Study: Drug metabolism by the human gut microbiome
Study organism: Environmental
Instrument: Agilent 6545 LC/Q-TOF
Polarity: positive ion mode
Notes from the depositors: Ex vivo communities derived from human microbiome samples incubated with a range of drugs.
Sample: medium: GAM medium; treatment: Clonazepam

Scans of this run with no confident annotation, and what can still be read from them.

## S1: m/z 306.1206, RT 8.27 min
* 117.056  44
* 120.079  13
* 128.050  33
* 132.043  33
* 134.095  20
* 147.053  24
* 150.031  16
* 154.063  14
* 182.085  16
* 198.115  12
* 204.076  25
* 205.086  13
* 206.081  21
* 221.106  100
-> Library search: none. Tentative formulas, best first: C11H21N3O5P+ (92% of fragment height). Fragments with one fitting formula: 128.050 C9H6N+.

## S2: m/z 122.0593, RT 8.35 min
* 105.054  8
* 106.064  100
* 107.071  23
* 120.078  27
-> Best ion formula, uncertain: C7H8NO+. This scan alone may not settle the call. Much of the strong signal is not assigned to this ion.

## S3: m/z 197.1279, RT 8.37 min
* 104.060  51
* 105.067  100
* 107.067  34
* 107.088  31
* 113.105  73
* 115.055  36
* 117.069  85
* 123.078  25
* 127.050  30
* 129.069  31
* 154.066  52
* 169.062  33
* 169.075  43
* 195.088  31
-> Best ion formula, uncertain: C10H17N2O2+. Much of the strong signal is not assigned to this ion.
